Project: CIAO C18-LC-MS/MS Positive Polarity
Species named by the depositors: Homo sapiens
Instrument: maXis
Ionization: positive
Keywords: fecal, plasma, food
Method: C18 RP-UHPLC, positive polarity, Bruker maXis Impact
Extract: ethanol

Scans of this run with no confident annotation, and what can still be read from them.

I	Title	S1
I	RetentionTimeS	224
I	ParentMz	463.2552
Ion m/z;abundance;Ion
72.0806;0.093;C4H10N+
112.1118;0.133;C7H14N+
128.0711;0.146;C6H10NO2+
136.0742;0.095;
155.1201;0.128;
165.0573;0.095;
182.0811;0.165;C9H12NO3+
183.1134;0.321;C9H15N2O2+
189.0927;0.216;
202.1237;0.510;C13H16NO+
231.1031;0.326;C14H15O3+
248.1281;1.000;C14H18NO3+
249.1321;0.192;
265.1548;0.093;C14H21N2O3+ (C9H14N2O3 lost)
275.1414;0.190;
276.1235;0.140;C15H18NO4+ (C8H17N3O2 lost)
293.1476;0.194;
301.1535;0.097;
321.1476;0.197;
346.1759;0.231;C18H24N3O4+ (C5H11NO2 lost)
347.1646;0.342;C21H21N3O2+•
420.2136;0.429;C21H30N3O6+ (C2H5N lost)
421.2218;0.187;C21H31N3O6+•
445.2479;0.149;
446.2277;0.464;
446.3275;0.901;
447.3320;0.235;
463.2541;0.098;precursor
Annotation: Likely formula C23H34N4O6 ([M+H]+, ion C23H35N4O6+).

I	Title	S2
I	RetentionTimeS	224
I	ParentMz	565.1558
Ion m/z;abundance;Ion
265.1017;0.036;
267.1184;0.041;
271.0593;0.049;
283.0610;0.152;C16H11O5+
284.0668;0.033;
295.0586;0.056;
295.1552;0.036;
309.1314;0.031;
313.0711;1.000;C17H13O6+
314.0750;0.186;
315.0796;0.030;
323.0970;0.041;C12H19O10+
337.0686;0.136;
338.0700;0.051;
343.0831;0.067;C18H15O7+
367.0833;0.137;
379.0811;0.086;
397.0908;0.383;
398.0964;0.067;
415.1024;0.503;C21H19O9+ (C5H10O5 lost)
416.1049;0.121;
433.1136;0.829;C21H21O10+ (C5H8O4 lost)
434.1185;0.219;
445.1162;0.054;
565.1537;0.225;precursor
Annotation: [M+H]+ of C26H28O14; a weak lead is O=c1cc(-c2ccc(O)cc2)oc2c(C3OC(CO)C(O)C(O)C3OC3OC(CO)C(O)C3O)c(O)cc(O)c12 or something close to it. Class: Flavonoids.
Ranked candidates for C26H28O14 [M+H]+: Isovitexin 2''-O-arabinoside, O=c1cc(-c2ccc(O)cc2)oc2cc(O)c(C3OC(CO)C(O)C(O)C3OC3OCC(O)C(O)C3O)c(O)c12, p=0.10 | O=c1cc(-c2ccc(O)cc2)oc2c(C3OC(CO)C(O)C(O)C3OC3OCC(O)C(O)C3O)c(O)cc(O)c12, p=0.06 | O=c1cc(-c2ccc(O)cc2)oc2c(C3OC(CO)C(O)C(O)C3OC3OC(CO)C(O)C3O)c(O)cc(O)c12, p=0.04 | other, p=0.80

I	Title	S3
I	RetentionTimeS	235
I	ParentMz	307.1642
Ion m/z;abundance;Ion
83.0860;0.088;C6H11+
84.0815;0.035;
96.0825;0.056;
97.0640;0.047;
110.0952;0.036;
122.0604;0.048;C7H8NO+ (C9H15NO3 lost)
123.0812;0.038;
124.0756;0.180;C7H10NO+ (C9H13NO3 lost)
126.0914;0.102;C7H12NO+ (C9H11NO3 lost)
132.0806;0.031;
136.0758;0.869;C8H10NO+ (C8H13NO3 lost)
137.0783;0.053;
138.0921;0.545;C8H12NO+ (C8H11NO3 lost)
139.0940;0.070;
148.1159;0.033;
152.0699;0.126;
164.0708;1.000;C9H10NO2+ (C7H13NO2 lost)
165.0744;0.050;
166.0865;0.182;C9H12NO2+ (C7H11NO2 lost)
182.0792;0.036;
291.1686;0.084;
Annotation: Best ion formula, uncertain: C16H23N2O4+. A better scan would help confirm this.

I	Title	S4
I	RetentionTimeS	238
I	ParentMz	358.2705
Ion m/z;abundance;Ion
69.0703;0.046;C5H9+
86.0969;1.000;C5H12N+
87.0998;0.045;
98.0958;0.043;C6H12N+
109.0639;0.060;
111.0466;0.057;
111.0783;0.048;
120.0794;0.049;
123.0431;0.099;
123.0820;0.057;
132.1015;0.082;C6H14NO2+
139.0075;0.032;
150.0380;0.064;
163.1252;0.042;
197.0781;0.053;
199.1816;0.408;C11H23N2O+ (C7H13NO3 lost)
200.1870;0.046;
204.0660;0.033;
209.0795;0.071;
214.0480;0.038;
227.1787;0.052;
245.1865;0.215;C12H25N2O3+ (C6H11NO lost)
Annotation: Likely formula C18H35N3O4 ([M+H]+, ion C18H36N3O4+).
Ranked candidates for C18H35N3O4 [M+H]+: Leu-leu-leu, CC(C)CC(N)C(=O)NC(CC(C)C)C(=O)NC(CC(C)C)C(=O)O, p=0.15 | Ile-Ile-Ile, CCC(C)C(N)C(=O)NC(C(=O)NC(C(=O)O)C(C)CC)C(C)CC, p=0.04 | other, p=0.81

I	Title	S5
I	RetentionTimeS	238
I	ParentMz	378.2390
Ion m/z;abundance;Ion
72.0801;0.119;C4H10N+
84.0818;0.084;C5H10N+
86.0972;0.360;C5H12N+
120.0813;1.000;C8H10N+
121.0841;0.073;
121.0999;0.063;
130.0626;0.053;
132.0809;0.051;C9H10N+
136.0759;0.101;C8H10NO+
139.0084;0.050;
142.0513;0.046;
165.0940;0.056;
166.0844;0.072;
185.1045;0.046;
185.1665;0.159;
187.1445;0.051;C9H19N2O2+ (C11H13NO2 lost)
190.0899;0.043;
210.1284;0.091;
213.1633;0.046;C16H21+ (C4H11N3O4 lost)
219.1473;0.084;
231.1723;0.078;
233.1646;0.211;C14H21N2O+ (C6H11NO3 lost)
259.1295;0.048;
263.1385;0.046;
274.1597;0.056;
279.1732;0.093;
314.1533;0.048;
321.1231;0.048;
Annotation: Likely formula C20H31N3O4 ([M+H]+, ion C20H32N3O4+).
Ranked candidates for C20H31N3O4 [M+H]+: Phe-Leu-Val, CC(C)CC(NC(=O)C(N)Cc1ccccc1)C(=O)NC(C(=O)O)C(C)C, p=0.08 | Phe-Ile-Val, CCC(C)C(NC(=O)C(N)Cc1ccccc1)C(=O)NC(C(=O)O)C(C)C, p=0.08 | Leu-Val-Phe, CC(C)CC(N)C(=O)NC(C(=O)NC(Cc1ccccc1)C(=O)O)C(C)C, p=0.05 | Val-Leu-Phe, CC(C)CC(NC(=O)C(N)C(C)C)C(=O)NC(Cc1ccccc1)C(=O)O, p=0.04 | Val-Phe-Ile, CCC(C)C(NC(=O)C(Cc1ccccc1)NC(=O)C(N)C(C)C)C(=O)O, p=0.03 | other, p=0.72

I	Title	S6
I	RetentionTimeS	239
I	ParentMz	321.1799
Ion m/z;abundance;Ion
86.0955;0.031;
91.0548;0.038;
108.0806;0.234;C7H10N+
109.0841;0.038;
119.0830;0.038;
123.0821;0.065;
126.0932;0.057;
136.0758;0.131;C8H10NO+ (C9H15NO3 lost)
137.0852;0.041;
147.0797;0.030;
150.0916;0.033;
164.0687;0.046;
168.1015;0.065;C9H14NO2+ (C8H11NO2 lost)
196.0973;1.000;C10H14NO3+ (C7H11NO lost)
197.0993;0.073;
216.0667;0.146;
246.1353;0.048;
261.1618;0.036;
Annotation: Best ion formula, uncertain: C17H25N2O4+. A better scan would help confirm this.

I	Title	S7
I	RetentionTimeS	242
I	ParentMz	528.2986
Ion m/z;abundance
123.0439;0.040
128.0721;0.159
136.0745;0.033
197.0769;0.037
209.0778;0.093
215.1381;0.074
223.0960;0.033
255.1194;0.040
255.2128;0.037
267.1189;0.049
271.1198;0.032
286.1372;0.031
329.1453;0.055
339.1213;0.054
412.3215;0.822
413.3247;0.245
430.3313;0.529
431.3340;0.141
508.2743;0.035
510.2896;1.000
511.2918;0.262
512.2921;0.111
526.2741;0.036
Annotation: Best ion formula, uncertain: C27H46NO7S+. A better scan would help confirm this.

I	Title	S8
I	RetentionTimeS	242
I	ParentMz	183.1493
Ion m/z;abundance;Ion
72.0810;1.000;C4H10N+ (C6H9NO lost)
73.0850;0.053;
95.0858;0.045;C7H11+ (C3H8N2O lost)
97.9707;0.104;
105.0703;0.043;C8H9+ (C2H10N2O lost)
108.0601;0.067;
123.0801;0.310;
124.0826;0.075;
136.0752;0.130;
156.1396;0.048;
161.0396;0.052;
Annotation: Best ion formula, uncertain: C10H19N2O+. The call may need more than this one scan.

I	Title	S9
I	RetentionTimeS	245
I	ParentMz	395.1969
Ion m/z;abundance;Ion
86.0975;0.031;
120.0808;0.041;C8H10N+
124.0753;0.077;C7H10NO+
182.1204;0.042;
209.0790;0.037;
211.1018;0.033;
212.1075;0.124;C14H14NO+ (C9H13NO3 lost)
213.1089;0.034;
226.1239;0.106;C15H16NO+ (C8H11NO3 lost)
227.1272;0.036;
271.1207;1.000;C16H17NO3+•
272.1265;0.382;
273.1287;0.048;
Annotation: Best ion formula, uncertain: C23H27N2O4+. A better scan would help confirm this.

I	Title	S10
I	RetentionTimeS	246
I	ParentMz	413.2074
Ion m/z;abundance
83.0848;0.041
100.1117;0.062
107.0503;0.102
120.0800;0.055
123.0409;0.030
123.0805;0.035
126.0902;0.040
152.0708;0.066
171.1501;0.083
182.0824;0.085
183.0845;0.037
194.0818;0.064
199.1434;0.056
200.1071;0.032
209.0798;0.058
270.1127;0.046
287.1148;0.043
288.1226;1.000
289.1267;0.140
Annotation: Best ion formula, uncertain: C23H29N2O5+. A better scan would help confirm this.

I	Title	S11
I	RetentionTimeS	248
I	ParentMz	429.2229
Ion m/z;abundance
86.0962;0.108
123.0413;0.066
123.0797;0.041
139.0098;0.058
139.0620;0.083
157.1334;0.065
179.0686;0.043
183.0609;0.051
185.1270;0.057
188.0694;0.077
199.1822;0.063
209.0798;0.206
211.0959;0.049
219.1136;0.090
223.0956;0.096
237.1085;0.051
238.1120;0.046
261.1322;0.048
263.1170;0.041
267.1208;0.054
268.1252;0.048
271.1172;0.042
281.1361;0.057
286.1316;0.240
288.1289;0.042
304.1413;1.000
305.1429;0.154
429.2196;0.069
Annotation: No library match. No formula scored well. Small ions: 157.1334 C8H17N2O+, 139.0620 C5H7N4O+, 86.0962 C5H12N+.

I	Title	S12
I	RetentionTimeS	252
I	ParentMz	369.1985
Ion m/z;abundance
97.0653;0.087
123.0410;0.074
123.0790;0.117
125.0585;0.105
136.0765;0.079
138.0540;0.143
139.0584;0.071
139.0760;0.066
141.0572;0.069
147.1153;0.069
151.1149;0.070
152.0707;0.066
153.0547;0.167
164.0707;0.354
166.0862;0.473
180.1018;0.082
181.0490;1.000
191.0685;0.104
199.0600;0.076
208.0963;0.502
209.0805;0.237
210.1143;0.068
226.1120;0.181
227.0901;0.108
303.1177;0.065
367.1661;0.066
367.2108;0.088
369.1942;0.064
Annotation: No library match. No formula scored well. Small ions: 153.0547 C8H9O3+, 152.0707 C8H10NO2+, 139.0760 C8H11O2+, 136.0765 C8H10NO+, 97.0653 C6H9O+.

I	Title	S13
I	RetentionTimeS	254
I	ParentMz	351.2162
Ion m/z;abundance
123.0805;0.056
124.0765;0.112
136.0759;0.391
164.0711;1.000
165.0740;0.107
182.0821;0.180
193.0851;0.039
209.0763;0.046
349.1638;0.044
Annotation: Composition C20H31O5+; not identified further. A better scan would help confirm this. Some main peaks are unassigned, so the spectrum may be mixed.

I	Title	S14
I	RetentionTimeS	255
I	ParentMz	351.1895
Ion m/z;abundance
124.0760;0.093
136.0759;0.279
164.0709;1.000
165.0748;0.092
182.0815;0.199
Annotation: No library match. No formula scored well. Small ions: 136.0759 C8H10NO+, 124.0760 C7H10NO+. Often a marker: 136.0759 (tyrosine immonium); isomers are possible.

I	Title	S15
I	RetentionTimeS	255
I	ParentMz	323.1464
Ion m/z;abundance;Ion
101.0615;0.056;
107.0853;0.073;C8H11+
108.0817;0.110;
111.0561;0.053;
115.0530;0.048;
119.0493;0.240;C8H7O+
123.0810;0.093;
137.0954;0.091;C9H13O+ (C6H11NaO5 lost)
138.0915;0.053;
139.0073;0.078;
147.0442;1.000;C9H7O2+ (C6H17NaO4 lost)
148.0461;0.109;
148.0827;0.052;
151.0771;0.065;
157.0181;0.048;
160.0766;0.207;
164.0724;0.047;
168.1013;0.076;
179.1198;0.070;
180.1036;0.111;
196.0968;0.090;
209.0766;0.068;
230.1089;0.055;
244.0998;0.046;
265.1049;0.109;C12H18NaO5+ (C3H6O lost)
321.1303;0.051;
321.2123;0.051;
323.1452;0.226;precursor
Annotation: Best ion formula, uncertain: C15H24NaO6+. The call may need more than this one scan.

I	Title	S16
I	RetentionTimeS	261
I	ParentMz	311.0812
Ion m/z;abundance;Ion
92.0500;0.200;C6H6N+ (*c1ccc(N)cc1)
108.0448;0.393;C6H6NO+
127.0504;0.035;
141.0535;0.046;
154.0614;0.113;C6H8N3O2+ (*Nc1cc(OC)nc(OC)n1)
155.0688;0.070;
156.0116;0.347;C6H6NO2S+ (*S(=O)(=O)c1ccc(N)cc1)
156.0770;1.000;C6H10N3O2+ (*Nc1cc(OC)nc(OC)n1)
157.0796;0.067;
173.0587;0.092;
218.0231;0.090;C6H8N3O4S+ (*S(=O)(=O)Nc1cc(OC)nc(OC)n1)
230.0800;0.045;
245.1037;0.104;C12H13N4O2+ (H2O2S lost)
311.0809;0.144;precursor
Annotation: Likely Sulfadimethoxine, COc1cc(NS(=O)(=O)c2ccc(N)cc2)nc(OC)n1 (C12H14N4O4S, [M+H]+). Class: Benzene and substituted derivatives.
Ranked candidates for C12H14N4O4S [M+H]+: Sulfadimethoxine, COc1cc(NS(=O)(=O)c2ccc(N)cc2)nc(OC)n1, p=0.79 | sulphamoprine, COc1cc(OC)nc(NS(=O)(=O)c2ccc(N)cc2)n1, p=0.09 | Sulfadoxine, COc1ncnc(NS(=O)(=O)c2ccc(N)cc2)c1OC, p=0.05 | other, p=0.07

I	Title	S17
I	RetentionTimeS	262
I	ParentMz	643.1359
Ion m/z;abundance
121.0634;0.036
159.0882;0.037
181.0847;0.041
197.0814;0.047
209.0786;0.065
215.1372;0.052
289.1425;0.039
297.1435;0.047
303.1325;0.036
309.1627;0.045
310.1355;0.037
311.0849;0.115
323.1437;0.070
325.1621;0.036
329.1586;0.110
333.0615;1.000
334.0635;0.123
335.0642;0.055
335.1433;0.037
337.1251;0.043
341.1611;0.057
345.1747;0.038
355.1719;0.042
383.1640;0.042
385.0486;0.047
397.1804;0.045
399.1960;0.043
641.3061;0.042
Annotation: Best ion formula, uncertain: C24H28N8NaO8S2+. A better scan would help confirm this.

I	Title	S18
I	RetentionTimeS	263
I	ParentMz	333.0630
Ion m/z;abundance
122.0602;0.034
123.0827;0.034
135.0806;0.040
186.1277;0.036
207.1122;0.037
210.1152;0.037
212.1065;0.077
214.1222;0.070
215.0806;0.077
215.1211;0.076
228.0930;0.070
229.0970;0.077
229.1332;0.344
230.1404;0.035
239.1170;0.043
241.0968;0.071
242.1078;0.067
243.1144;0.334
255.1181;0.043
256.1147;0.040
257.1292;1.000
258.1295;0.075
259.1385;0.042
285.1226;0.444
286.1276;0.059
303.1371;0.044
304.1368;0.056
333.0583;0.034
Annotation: Composition C12H14N4NaO4S+; not identified further. This ion alone may not settle the call. Some main peaks are unassigned, so the spectrum may be mixed.

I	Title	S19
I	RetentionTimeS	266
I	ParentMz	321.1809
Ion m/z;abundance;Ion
83.0867;0.163;
106.0654;0.043;C7H8N+
108.0811;0.771;C7H10N+
109.0852;0.081;
122.0965;0.060;C8H12N+ (C9H13NO4 lost)
126.0915;0.300;C7H12NO+ (C10H13NO3 lost)
132.0803;0.047;C9H10N+ (C8H15NO4 lost)
134.0609;0.082;C8H8NO+ (C9H17NO3 lost)
134.0969;0.049;C9H12N+ (C8H13NO4 lost)
136.0755;0.820;C8H10NO+ (C9H15NO3 lost)
137.0781;0.066;
148.0759;0.292;C9H10NO+ (C8H15NO3 lost)
149.0804;0.041;
150.0916;1.000;C9H12NO+ (C8H13NO3 lost)
151.0939;0.120;
166.0855;0.160;
168.1021;0.753;C9H14NO2+ (C8H11NO2 lost)
169.1044;0.065;
176.0707;0.065;C10H10NO2+ (C7H15NO2 lost)
178.0867;0.466;C10H12NO2+ (C7H13NO2 lost)
179.0901;0.063;
194.0813;0.149;C10H12NO3+ (C7H13NO lost)
195.0834;0.035;
196.0981;0.236;C10H14NO3+ (C7H11NO lost)
197.0996;0.036;
233.1640;0.086;
261.1586;0.069;
275.1749;0.076;
Annotation: Likely formula C17H24N2O4 ([M+H]+, ion C17H25N2O4+). A better scan would help confirm this.
